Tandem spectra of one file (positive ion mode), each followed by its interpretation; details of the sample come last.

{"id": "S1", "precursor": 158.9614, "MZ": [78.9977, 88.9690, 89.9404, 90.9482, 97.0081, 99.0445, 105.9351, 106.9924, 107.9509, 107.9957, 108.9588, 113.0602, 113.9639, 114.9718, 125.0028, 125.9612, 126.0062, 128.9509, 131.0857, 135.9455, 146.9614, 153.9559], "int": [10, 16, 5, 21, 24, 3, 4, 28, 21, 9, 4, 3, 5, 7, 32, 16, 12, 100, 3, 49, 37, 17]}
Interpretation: Probably not a sample metabolite as such: iron adduct ion, FeC3H5NO3+. (p = 0.97). tR 0.5 min.

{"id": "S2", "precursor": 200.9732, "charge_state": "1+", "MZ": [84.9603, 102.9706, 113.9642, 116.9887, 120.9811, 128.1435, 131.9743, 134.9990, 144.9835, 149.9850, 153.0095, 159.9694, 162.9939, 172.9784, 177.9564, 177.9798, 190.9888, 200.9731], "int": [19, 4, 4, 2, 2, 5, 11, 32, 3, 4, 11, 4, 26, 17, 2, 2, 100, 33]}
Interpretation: Probably not a sample metabolite as such: calcium adduct ion, CaC8H3NO3+. (p = 0.93). tR 0.5 min.

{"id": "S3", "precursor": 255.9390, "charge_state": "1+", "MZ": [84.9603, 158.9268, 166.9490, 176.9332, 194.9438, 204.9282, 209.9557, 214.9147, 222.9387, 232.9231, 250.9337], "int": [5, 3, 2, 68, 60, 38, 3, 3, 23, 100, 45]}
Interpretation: Reads as inorganic or metal-containing ion. (p = 0.80). tR 0.5 min.

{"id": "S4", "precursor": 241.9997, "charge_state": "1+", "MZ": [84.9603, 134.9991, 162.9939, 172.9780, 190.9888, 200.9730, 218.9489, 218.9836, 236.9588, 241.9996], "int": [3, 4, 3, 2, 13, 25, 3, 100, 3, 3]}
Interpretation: Reads as inorganic or metal-containing ion. (p = 0.80). tR 0.5 min.

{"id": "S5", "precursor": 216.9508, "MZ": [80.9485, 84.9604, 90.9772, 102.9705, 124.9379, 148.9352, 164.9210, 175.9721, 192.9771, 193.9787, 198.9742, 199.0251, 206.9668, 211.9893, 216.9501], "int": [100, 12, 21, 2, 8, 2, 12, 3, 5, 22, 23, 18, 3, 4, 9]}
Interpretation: Reads as inorganic or metal-containing ion. (p = 0.80). tR 0.6 min.

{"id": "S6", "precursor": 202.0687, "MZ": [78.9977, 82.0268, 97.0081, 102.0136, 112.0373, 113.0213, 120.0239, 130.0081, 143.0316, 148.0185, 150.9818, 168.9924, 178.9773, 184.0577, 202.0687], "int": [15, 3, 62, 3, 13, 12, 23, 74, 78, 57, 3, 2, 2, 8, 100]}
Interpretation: Tentatively Glucosamine, NC1C(O)OC(CO)C(O)C1O (C6H13NO5, [M+Na]+). Some main peaks are unassigned, so the spectrum may be mixed. tR 0.6 min.

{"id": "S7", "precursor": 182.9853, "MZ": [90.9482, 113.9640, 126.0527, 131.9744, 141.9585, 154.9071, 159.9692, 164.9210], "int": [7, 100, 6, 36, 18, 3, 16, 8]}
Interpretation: Reads as inorganic or metal-containing ion. (p = 0.80). tR 0.6 min.

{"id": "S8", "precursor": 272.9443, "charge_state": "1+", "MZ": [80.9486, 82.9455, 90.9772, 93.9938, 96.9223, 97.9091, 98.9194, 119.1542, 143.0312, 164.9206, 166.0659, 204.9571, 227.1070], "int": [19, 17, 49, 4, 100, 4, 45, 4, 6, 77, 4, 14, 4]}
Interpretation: Reads as inorganic or metal-containing ion. (p = 0.80). tR 0.6 min.

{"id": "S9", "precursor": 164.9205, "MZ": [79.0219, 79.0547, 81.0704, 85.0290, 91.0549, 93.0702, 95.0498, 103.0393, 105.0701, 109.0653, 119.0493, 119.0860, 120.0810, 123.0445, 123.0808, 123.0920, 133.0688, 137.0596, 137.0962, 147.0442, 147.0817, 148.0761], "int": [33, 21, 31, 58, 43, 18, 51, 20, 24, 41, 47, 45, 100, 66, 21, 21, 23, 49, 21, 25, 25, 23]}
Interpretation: Not annotated. tR 0.6 min.

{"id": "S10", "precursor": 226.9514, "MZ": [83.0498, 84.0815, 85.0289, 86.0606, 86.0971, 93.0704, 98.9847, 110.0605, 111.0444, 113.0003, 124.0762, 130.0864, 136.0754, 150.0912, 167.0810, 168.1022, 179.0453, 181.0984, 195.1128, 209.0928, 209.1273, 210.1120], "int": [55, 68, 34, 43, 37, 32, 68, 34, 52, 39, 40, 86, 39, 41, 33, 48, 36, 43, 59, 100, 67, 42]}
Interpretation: Unknown. tR 0.6 min.

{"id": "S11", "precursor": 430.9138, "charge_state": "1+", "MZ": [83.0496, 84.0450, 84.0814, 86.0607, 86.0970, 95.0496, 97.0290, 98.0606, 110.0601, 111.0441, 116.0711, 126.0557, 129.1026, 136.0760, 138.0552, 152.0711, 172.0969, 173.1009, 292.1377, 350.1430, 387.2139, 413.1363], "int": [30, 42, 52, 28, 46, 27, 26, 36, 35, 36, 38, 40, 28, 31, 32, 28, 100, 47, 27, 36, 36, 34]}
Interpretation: Reads as inorganic or metal-containing ion. A better scan would help confirm this. (p = 0.78). tR 0.6 min.

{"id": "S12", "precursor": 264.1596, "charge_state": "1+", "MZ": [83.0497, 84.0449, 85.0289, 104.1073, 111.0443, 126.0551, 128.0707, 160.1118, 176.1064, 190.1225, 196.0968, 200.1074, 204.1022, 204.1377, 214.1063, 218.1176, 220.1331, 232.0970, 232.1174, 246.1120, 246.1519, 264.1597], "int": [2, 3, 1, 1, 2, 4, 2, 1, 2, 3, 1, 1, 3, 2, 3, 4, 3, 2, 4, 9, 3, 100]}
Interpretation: Tentative composition C15H22NO3+. (p = 0.69). tR 0.6 min.
Annotated peaks: 264.1597 C15H22NO3+ (precursor); 220.1331 C13H18NO2+ (loss of C2H4O); 218.1176 C13H16NO2+ (loss of C2H6O); 204.1022 C12H14NO2+ (loss of C3H8O); 200.1074 C13H14NO+ (loss of C2H8O2); 196.0968 C10H14NO3+ (loss of C5H8); 190.1225 C12H16NO+ (loss of C3H6O2); 160.1118 C11H14N+; 128.0707 C6H10NO2+; 126.0551 C6H8NO2+; 111.0443 C6H7O2+; 104.1073 C5H14NO+; 85.0289 C4H5O2+; 84.0449 C4H6NO+; 83.0497 C5H7O+

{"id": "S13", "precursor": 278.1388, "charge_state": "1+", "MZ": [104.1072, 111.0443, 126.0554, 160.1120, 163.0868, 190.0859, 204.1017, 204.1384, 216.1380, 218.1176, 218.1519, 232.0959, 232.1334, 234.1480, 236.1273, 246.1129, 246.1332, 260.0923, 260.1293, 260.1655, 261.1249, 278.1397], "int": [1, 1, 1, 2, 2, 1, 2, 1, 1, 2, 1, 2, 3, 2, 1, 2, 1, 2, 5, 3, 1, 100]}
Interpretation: C15H20NO4+; most likely C15H19NO4 as [M+H]+. No structure assigned. (p = 0.84). tR 0.6 min.
Annotated peaks: 278.1397 C15H20NO4+ (precursor); 260.1293 C15H18NO3+ (loss of H2O); 246.1129 C14H16NO3+ (loss of CH4O); 232.1334 C14H18NO2+ (loss of CH2O2); 218.1176 C13H16NO2+ (loss of C2H4O2); 204.1384 C13H18NO+ (loss of C2H2O3); 204.1017 C12H14NO2+ (loss of C3H6O2); 160.1120 C11H14N+; 126.0554 C6H8NO2+; 111.0443 C6H7O2+; 104.1072 C5H14NO+

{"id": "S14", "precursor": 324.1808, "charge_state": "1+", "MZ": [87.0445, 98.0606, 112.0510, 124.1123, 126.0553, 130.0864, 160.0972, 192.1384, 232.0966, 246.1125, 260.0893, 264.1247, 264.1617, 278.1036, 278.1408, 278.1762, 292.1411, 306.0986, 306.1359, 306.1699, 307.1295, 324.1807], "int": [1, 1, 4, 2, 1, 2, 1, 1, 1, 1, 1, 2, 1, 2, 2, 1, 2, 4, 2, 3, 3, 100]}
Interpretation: Tentative composition C17H26NO5+. (p = 0.56). tR 0.7 min.
Annotated peaks: 324.1807 C17H26NO5+ (precursor); 278.1762 C16H24NO3+ (loss of CH2O2); 264.1247 C14H18NO4+ (loss of C3H8O); 246.1125 C14H16NO3+ (loss of C3H10O2); 192.1384 C12H18NO+; 160.0972 C7H14NO3+; 130.0864 C6H12NO2+; 126.0553 C6H8NO2+; 124.1123 C8H14N+; 98.0606 C5H8NO+; 87.0445 C4H7O2+

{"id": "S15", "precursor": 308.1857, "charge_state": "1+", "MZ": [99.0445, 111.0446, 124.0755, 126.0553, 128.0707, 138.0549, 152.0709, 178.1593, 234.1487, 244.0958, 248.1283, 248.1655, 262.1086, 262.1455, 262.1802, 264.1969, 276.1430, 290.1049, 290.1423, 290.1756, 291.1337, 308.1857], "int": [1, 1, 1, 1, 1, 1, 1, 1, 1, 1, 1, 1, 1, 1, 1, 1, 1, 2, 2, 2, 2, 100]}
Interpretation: Tentative composition C17H26NO4+. A better scan would help confirm this. (p = 0.81). tR 0.7 min.
Annotated peaks: 308.1857 C17H26NO4+ (precursor); 290.1756 C17H24NO3+ (loss of H2O); 264.1969 C16H26NO2+ (loss of CO2); 262.1802 C16H24NO2+ (loss of CH2O2); 262.1455 C15H20NO3+ (loss of C2H6O); 248.1655 C15H22NO2+ (loss of C2H4O2); 248.1283 C14H18NO3+ (loss of C3H8O); 234.1487 C14H20NO2+ (loss of C3H6O2); 178.1593 C12H20N+; 152.0709 C8H10NO2+; 138.0549 C7H8NO2+; 128.0707 C6H10NO2+; 126.0553 C6H8NO2+; 124.0755 C7H10NO+; 111.0446 C6H7O2+; 99.0445 C5H7O2+

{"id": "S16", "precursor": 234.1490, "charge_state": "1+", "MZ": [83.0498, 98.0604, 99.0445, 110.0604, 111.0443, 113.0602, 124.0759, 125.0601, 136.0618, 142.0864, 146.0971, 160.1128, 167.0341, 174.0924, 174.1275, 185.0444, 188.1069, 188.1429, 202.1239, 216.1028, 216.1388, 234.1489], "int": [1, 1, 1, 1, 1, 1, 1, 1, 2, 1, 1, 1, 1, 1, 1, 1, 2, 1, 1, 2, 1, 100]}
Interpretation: Composition C14H20NO2+; not identified further. A better scan would help confirm this. (p = 0.97). tR 0.7 min.
Annotated peaks: 234.1489 C14H20NO2+ (precursor); 216.1388 C14H18NO+ (loss of H2O); 202.1239 C13H16NO+ (loss of CH4O); 188.1069 C12H14NO+ (loss of C2H6O); 174.1275 C12H16N+ (loss of C2H4O2); 174.0924 C11H12NO+ (loss of C3H8O); 160.1128 C11H14N+ (loss of C3H6O2); 146.0971 C10H12N+ (loss of C4H8O2); 142.0864 C7H12NO2+ (loss of C7H8); 125.0601 C7H9O2+; 124.0759 C7H10NO+; 113.0602 C6H9O2+; 111.0443 C6H7O2+; 110.0604 C6H8NO+; 99.0445 C5H7O2+; 98.0604 C5H8NO+; 83.0498 C5H7O+

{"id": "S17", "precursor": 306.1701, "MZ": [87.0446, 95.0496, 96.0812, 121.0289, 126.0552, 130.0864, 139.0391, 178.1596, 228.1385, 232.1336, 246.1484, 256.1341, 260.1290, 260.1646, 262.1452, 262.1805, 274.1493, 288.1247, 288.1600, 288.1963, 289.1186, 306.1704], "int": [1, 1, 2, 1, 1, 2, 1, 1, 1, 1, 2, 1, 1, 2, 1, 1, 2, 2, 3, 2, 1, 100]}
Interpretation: Tentative composition C17H24NO4+. (p = 0.88). tR 0.7 min.
Annotated peaks: 306.1704 C17H24NO4+ (precursor); 288.1600 C17H22NO3+ (loss of H2O); 262.1805 C16H24NO2+ (loss of CO2); 262.1452 C15H20NO3+ (loss of C2H4O); 260.1646 C16H22NO2+ (loss of CH2O2); 260.1290 C15H18NO3+ (loss of C2H6O); 256.1341 C16H18NO2+ (loss of CH6O2); 232.1336 C14H18NO2+ (loss of C3H6O2); 228.1385 C15H18NO+ (loss of C2H6O3); 178.1596 C12H20N+; 139.0391 C7H7O3+; 130.0864 C6H12NO2+; 126.0552 C6H8NO2+; 121.0289 C7H5O2+; 96.0812 C6H10N+; 95.0496 C6H7O+; 87.0446 C4H7O2+
Structure candidates for C17H23NO4 [M+H]+, most likely first: CC1=CC(C2CCC3C4C(CCCN23)OC(=O)C4C)OC1=O (0.08); COC1CC=C2CCN3CCCC4(O)COC(=O)C=C4C23C1 (0.05); not listed (0.87)

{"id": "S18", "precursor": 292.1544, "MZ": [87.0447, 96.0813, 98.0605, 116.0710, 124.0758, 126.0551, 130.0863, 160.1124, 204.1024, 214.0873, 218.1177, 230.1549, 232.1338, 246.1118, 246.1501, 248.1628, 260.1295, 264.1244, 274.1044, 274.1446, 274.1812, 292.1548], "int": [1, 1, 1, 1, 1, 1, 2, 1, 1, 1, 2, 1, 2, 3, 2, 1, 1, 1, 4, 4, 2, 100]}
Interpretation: Composition C16H22NO4+; not identified further. A better scan would help confirm this. (p = 0.95). tR 0.7 min.
Annotated peaks: 292.1548 C16H22NO4+ (precursor); 274.1446 C16H20NO3+ (loss of H2O); 264.1244 C14H18NO4+ (loss of C2H4); 260.1295 C15H18NO3+ (loss of CH4O); 246.1501 C15H20NO2+ (loss of CH2O2); 232.1338 C14H18NO2+ (loss of C2H4O2); 230.1549 C15H20NO+ (loss of CH2O3); 218.1177 C13H16NO2+ (loss of C3H6O2); 214.0873 C13H12NO2+ (loss of C3H10O2); 204.1024 C12H14NO2+ (loss of C4H8O2); 160.1124 C11H14N+; 130.0863 C6H12NO2+; 126.0551 C6H8NO2+; 124.0758 C7H10NO+; 116.0710 C5H10NO2+; 98.0605 C5H8NO+; 96.0813 C6H10N+; 87.0447 C4H7O2+

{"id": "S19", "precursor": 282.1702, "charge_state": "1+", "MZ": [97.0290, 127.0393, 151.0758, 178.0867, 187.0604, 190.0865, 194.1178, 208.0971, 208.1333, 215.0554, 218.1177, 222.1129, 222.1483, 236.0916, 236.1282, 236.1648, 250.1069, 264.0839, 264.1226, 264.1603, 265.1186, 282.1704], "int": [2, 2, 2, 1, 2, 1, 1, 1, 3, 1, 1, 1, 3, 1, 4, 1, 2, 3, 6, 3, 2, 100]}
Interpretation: Composition C15H24NO4+; not identified further. (p = 0.98). tR 0.7 min.
Annotated peaks: 282.1704 C15H24NO4+ (precursor); 264.1603 C15H22NO3+ (loss of H2O); 236.1648 C14H22NO2+ (loss of CH2O2); 236.1282 C13H18NO3+ (loss of C2H6O); 222.1129 C12H16NO3+ (loss of C3H8O); 218.1177 C13H16NO2+ (loss of C2H8O2); 208.1333 C12H18NO2+ (loss of C3H6O2); 208.0971 C11H14NO3+ (loss of C4H10O); 194.1178 C11H16NO2+ (loss of C4H8O2); 178.0867 C10H12NO2+; 151.0758 C9H11O2+; 127.0393 C6H7O3+; 97.0290 C5H5O2+

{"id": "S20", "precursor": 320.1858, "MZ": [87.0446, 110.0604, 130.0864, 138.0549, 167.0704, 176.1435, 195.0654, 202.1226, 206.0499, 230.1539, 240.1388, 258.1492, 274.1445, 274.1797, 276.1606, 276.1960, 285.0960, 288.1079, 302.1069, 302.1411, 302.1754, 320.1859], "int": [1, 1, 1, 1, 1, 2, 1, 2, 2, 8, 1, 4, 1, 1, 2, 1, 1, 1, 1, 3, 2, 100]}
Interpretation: Tentative composition C18H26NO4+. (p = 0.67). tR 0.7 min.
Annotated peaks: 320.1859 C18H26NO4+ (precursor); 302.1754 C18H24NO3+ (loss of H2O); 276.1960 C17H26NO2+ (loss of CO2); 276.1606 C16H22NO3+ (loss of C2H4O); 274.1445 C16H20NO3+ (loss of C2H6O); 258.1492 C16H20NO2+ (loss of C2H6O2); 240.1388 C16H18NO+ (loss of C2H8O3); 230.1539 C15H20NO+ (loss of C3H6O3); 202.1226 C13H16NO+; 195.0654 C10H11O4+; 176.1435 C12H18N+; 167.0704 C9H11O3+; 138.0549 C7H8NO2+; 130.0864 C6H12NO2+; 110.0604 C6H8NO+; 87.0446 C4H7O2+

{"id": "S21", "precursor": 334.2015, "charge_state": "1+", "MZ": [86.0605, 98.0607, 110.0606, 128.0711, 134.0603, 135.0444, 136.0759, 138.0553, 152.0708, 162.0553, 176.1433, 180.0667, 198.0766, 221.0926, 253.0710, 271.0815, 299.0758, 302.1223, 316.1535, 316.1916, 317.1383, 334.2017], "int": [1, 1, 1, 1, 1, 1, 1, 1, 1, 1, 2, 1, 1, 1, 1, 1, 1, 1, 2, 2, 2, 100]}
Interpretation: Tentative composition C19H28NO4+. A better scan would help confirm this. (p = 0.83). tR 0.7 min.
Annotated peaks: 334.2017 C19H28NO4+ (precursor); 316.1916 C19H26NO3+ (loss of H2O); 198.0766 C9H12NO4+; 180.0667 C9H10NO3+; 176.1433 C12H18N+; 162.0553 C9H8NO2+; 152.0708 C8H10NO2+; 138.0553 C7H8NO2+; 136.0759 C8H10NO+; 135.0444 C8H7O2+; 134.0603 C8H8NO+; 128.0711 C6H10NO2+; 110.0606 C6H8NO+; 98.0607 C5H8NO+; 86.0605 C4H8NO+
Structure candidates for C19H27NO4 [M+H]+, most likely first: Drotebanol, COc1ccc2c(c1OC)C13CCN(C)C(C2)C1(O)CCC(O)C3 (0.22); not listed (0.78)

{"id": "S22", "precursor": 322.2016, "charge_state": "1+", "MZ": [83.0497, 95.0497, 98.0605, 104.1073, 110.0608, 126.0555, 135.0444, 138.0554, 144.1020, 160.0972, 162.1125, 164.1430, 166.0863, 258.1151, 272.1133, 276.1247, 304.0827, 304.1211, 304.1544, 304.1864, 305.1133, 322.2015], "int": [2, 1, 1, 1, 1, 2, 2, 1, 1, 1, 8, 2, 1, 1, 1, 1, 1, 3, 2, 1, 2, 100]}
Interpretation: Composition C18H28NO4+; not identified further. A better scan would help confirm this. (p = 0.96). tR 0.7 min.
Annotated peaks: 322.2015 C18H28NO4+ (precursor); 166.0863 C9H12NO2+; 164.1430 C11H18N+; 162.1125 C7H16NO3+; 160.0972 C7H14NO3+; 144.1020 C7H14NO2+; 138.0554 C7H8NO2+; 135.0444 C8H7O2+; 126.0555 C6H8NO2+; 110.0608 C6H8NO+; 104.1073 C5H14NO+; 98.0605 C5H8NO+; 95.0497 C6H7O+; 83.0497 C5H7O+

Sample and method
Source given for the study: environmental samples
Acquired on: Q Exactive
Preparation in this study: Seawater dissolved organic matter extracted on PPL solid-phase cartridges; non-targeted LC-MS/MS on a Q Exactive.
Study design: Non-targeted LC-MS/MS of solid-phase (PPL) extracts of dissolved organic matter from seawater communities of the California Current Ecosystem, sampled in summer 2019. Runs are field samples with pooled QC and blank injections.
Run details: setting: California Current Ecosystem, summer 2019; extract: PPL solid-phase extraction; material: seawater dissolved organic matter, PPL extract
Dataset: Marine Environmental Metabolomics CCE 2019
